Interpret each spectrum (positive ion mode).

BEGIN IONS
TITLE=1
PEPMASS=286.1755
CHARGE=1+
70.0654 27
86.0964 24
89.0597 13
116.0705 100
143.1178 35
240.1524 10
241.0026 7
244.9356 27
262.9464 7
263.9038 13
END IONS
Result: [M+H]+ of C13H23N3O4; a weak lead is Gly-Ile-Pro, CCC(C)C(NC(=O)CN)C(=O)N1CCCC1C(=O)O or something close to it. Class: Carboxylic acids and derivatives. RT 103 s.
Ranked candidates for C13H23N3O4 [M+H]+: Gly-Ile-Pro, CCC(C)C(NC(=O)CN)C(=O)N1CCCC1C(=O)O 0.42; none of these 0.58
Peak formulas, by exact mass: 143.1178 = C7H15N2O+; 116.0705 = C5H10NO2+; 89.0597 = C4H9O2+; 86.0964 = C5H12N+; 70.0654 = C4H8N+

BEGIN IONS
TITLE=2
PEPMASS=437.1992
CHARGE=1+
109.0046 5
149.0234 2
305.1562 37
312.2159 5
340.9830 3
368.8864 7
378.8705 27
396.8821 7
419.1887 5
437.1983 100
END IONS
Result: Best ion formula, uncertain: C18H30N4NaO7+. Another ion of the same compound would help confirm this. RT 103 s.
Peak formulas, by exact mass: 437.1983 = C18H30N4NaO7+ (precursor); 419.1887 = C18H28N4NaO6+; 312.2159 = C17H30NO4+; 305.1562 = C12H26NaO7+; 149.0234 = C8H5O3+

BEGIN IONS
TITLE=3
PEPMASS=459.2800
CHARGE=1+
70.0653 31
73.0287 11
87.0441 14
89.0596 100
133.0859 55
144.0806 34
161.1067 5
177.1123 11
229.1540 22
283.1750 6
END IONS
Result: Tentative formulas, best first: C21H39N4O7+ (score 0.16, explains 89%). By mass alone: 144.0806 C10H10N+, 89.0596 C4H9O2+, 87.0441 C4H7O2+, 73.0287 C3H5O2+, 70.0653 C4H8N+. Commonly read as 89.0596 (polyethylene glycol unit), 70.0653 (proline immonium), though other structures fit. RT 102 s.

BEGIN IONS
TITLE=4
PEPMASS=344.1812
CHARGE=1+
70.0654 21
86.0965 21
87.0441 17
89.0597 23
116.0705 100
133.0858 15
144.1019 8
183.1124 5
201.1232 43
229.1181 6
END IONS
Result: Likely formula C15H25N3O6 ([M+H]+, ion C15H26N3O6+). Class: Carboxylic acids and derivatives. RT 101 s.
Ranked candidates for C15H25N3O6 [M+H]+: Asp-Leu-Pro, CC(C)CC(NC(=O)C(N)CC(=O)O)C(=O)N1CCCC1C(=O)O 0.06; Asp-Ile-Pro, CCC(C)C(NC(=O)C(N)CC(=O)O)C(=O)N1CCCC1C(=O)O 0.05; none of these 0.89
Peak formulas, by exact mass: 229.1181 = C10H17N2O4+; 201.1232 = C9H17N2O3+; 183.1124 = C9H15N2O2+; 144.1019 = C7H14NO2+; 116.0705 = C5H10NO2+; 89.0597 = C4H9O2+; 87.0441 = C4H7O2+; 86.0965 = C5H12N+; 70.0654 = C4H8N+

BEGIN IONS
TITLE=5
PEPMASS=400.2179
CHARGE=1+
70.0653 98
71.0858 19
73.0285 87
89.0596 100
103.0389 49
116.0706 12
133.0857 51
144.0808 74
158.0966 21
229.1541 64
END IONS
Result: Best ion formula, uncertain: C16H34NO10+. Class: Carboxylic acids and derivatives. This scan alone may not settle the call. RT 103 s.
Peak formulas, by exact mass: 158.0966 = C11H12N+; 103.0389 = C4H7O3+; 89.0596 = C4H9O2+; 73.0285 = C3H5O2+; 71.0858 = C5H11+

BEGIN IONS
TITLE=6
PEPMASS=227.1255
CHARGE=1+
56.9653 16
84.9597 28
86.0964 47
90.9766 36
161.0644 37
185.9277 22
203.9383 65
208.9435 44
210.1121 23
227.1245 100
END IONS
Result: By mass alone: 86.0964 C5H12N+. Commonly read as 86.0964 (leucine or isoleucine immonium), though other structures fit. RT 103 s.

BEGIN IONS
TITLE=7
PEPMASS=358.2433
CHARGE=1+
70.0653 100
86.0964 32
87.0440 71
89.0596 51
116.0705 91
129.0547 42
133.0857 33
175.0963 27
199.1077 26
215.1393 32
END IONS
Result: By mass alone: 129.0547 C6H9O3+, 116.0705 C5H10NO2+, 89.0596 C4H9O2+, 87.0440 C4H7O2+, 86.0964 C5H12N+, 70.0653 C4H8N+. Commonly read as 89.0596 (polyethylene glycol unit), 86.0964 (leucine or isoleucine immonium), 70.0653 (proline immonium), though other structures fit. RT 102 s.

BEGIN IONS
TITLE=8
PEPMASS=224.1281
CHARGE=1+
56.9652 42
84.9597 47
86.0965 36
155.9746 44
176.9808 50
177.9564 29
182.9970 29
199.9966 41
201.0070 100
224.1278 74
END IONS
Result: Best ion formula, uncertain: C12H18NO3+. This scan alone may not settle the call. Some main peaks are unassigned, so the spectrum may be mixed. RT 101 s.

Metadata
Organism: Homo sapiens
MS platform: Q Exactive
Study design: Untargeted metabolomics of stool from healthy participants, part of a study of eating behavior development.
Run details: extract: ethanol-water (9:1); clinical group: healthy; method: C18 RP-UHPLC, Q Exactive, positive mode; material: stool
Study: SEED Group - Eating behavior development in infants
